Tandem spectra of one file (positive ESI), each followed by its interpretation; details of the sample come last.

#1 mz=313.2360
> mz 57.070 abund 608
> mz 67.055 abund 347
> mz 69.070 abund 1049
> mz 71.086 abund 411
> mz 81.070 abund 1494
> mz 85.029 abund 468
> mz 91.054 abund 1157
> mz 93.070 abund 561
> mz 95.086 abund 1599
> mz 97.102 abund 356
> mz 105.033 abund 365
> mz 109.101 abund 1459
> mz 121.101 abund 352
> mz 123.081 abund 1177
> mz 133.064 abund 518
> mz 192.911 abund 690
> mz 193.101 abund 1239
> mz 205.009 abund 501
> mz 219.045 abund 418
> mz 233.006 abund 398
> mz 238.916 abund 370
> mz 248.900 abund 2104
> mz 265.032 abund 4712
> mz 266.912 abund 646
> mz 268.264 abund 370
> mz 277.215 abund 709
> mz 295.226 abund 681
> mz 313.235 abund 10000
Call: Losses from the precursor: H2O to 295.226, 2 H2O to 277.215. Low-mass fragments fit 123.081 C8H11O+, 109.101 C8H13+, 95.086 C7H11+, 91.054 C7H7+, 81.070 C6H9+. No confident formula. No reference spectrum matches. RT 5.0 min.

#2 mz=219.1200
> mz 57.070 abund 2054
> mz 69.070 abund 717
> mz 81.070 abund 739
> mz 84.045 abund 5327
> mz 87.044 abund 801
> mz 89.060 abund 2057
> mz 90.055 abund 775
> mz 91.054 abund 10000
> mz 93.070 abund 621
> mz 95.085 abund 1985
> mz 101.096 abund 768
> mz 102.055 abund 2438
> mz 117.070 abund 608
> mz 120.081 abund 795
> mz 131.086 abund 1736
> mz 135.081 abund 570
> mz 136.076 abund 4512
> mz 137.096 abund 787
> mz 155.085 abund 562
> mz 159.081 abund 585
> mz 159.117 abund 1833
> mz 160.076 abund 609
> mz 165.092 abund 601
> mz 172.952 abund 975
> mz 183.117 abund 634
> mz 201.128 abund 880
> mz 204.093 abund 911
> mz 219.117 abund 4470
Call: Low-mass fragments fit 136.076 C8H10NO+, 95.085 C7H11+, 91.054 C7H7+, 84.045 C4H6NO+, 57.070 C4H9+. No confident formula. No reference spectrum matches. RT 5.0 min.

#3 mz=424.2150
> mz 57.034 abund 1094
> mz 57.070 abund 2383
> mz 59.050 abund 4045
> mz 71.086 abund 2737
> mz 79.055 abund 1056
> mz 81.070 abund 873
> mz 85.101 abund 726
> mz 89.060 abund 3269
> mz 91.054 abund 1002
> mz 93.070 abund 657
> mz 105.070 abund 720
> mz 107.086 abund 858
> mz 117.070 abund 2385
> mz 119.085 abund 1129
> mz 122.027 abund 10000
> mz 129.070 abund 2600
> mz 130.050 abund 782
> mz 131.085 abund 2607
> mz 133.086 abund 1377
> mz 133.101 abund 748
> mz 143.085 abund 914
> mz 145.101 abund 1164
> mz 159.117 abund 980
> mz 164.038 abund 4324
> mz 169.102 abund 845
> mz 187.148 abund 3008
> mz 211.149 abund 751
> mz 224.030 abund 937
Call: Fragments: 187.148 C14H19+, 164.038 C5H10NO3S+, 122.027 C3H8NO2S+, 59.050 C3H7O+. Ion C22H34NO5S+, likely [M+H]+ of C22H33NO5S; structure open. RT 5.1 min.

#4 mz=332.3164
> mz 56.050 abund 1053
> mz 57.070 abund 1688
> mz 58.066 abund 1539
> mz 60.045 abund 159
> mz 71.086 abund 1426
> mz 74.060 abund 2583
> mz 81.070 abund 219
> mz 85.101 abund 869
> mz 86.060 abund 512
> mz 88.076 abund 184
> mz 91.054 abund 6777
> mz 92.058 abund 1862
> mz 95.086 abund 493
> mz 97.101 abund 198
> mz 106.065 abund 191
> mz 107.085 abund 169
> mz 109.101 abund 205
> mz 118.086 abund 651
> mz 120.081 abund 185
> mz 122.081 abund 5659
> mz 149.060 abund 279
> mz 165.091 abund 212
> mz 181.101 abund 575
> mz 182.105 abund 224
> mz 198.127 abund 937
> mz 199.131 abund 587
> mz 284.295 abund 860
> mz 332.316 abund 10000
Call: Fragment formulas: 122.081 C4H12NO3+, 91.054 C7H7+, 74.060 C3H8NO+. Best ion formula, uncertain: C19H42NO3+. RT 5.1 min.
Possible structures for C19H42NO3 [M]+ (probability): CCCCCCCCCCCCCCC[N+](O)(CCO)CCO (in silico), p=12%; not listed, p=88%

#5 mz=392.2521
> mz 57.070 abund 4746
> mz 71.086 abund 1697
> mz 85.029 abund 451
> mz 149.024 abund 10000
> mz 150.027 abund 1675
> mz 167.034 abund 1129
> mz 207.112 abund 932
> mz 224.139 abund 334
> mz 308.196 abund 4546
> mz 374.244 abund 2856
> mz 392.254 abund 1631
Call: Assigned ions: 308.196 C16H26N3O3+, 149.024 C8H5O3+, 57.070 C4H9+. Ion C21H34N3O4+, likely [M+H]+ of C21H33N3O4; structure open. RT 5.1 min.
Possible structures for C21H33N3O4 [M+H]+ (probability): CC(C)(C)C(=O)Nc1cc(NC(=O)C(C)(C)C)c(O)c(NC(=O)C(C)(C)C)c1 (in silico), p=19%; not listed, p=81%

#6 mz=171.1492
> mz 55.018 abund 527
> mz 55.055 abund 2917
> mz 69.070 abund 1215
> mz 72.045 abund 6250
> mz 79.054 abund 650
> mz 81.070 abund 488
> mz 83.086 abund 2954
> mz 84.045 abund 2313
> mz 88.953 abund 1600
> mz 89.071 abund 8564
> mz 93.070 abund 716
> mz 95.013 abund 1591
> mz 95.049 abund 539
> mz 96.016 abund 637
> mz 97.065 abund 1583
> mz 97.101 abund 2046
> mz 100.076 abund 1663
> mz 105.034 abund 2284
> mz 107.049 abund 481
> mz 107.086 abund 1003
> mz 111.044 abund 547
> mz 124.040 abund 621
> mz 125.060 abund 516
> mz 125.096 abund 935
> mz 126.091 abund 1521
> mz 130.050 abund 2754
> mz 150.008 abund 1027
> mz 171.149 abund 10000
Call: Losses from the precursor: C2H7N to 126.091. [M+H]+ of C9H18N2O; a weak lead is 3-Cyclohexyl-1,1-dimethylurea, CN(C)C(=O)NC1CCCCC1 or something close to it. RT 5.1 min.
Possible structures for C9H18N2O [M+H]+ (probability): 3-Cyclohexyl-1,1-dimethylurea, CN(C)C(=O)NC1CCCCC1, p=43%; not listed, p=57%

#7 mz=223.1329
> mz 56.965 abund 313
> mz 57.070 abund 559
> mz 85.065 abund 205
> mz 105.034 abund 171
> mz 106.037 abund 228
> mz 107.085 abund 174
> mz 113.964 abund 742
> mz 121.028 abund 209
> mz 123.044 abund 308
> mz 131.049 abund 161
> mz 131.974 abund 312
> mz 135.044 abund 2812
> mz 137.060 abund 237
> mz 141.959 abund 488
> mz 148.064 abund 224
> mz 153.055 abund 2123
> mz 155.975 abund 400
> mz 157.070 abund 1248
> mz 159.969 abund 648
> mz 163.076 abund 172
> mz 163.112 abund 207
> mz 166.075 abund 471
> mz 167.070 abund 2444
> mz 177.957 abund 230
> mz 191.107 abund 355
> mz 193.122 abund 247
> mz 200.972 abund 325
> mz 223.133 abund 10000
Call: Losses from the precursor: CH4O to 191.107, C4H8 to 167.070. Best ion formula, uncertain: C13H19O3+. RT 5.1 min.

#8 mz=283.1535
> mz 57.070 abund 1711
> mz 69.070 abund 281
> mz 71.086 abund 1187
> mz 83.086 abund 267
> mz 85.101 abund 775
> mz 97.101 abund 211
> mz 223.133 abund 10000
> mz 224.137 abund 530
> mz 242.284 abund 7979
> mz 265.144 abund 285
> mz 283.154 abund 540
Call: Losses from the precursor: C2H4O2 to 223.133. Best ion formula, uncertain: C15H23O5+. The call may need more than this one scan. RT 5.1 min.

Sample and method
Organism or sample type: Homo sapiens
Acquired on: Q Exactive
Extract: methanol
Material: urine
Clinical group: healthy
Method: C18 positive ESI, Q Exactive
Title: Amerindians UrbanizationGradient
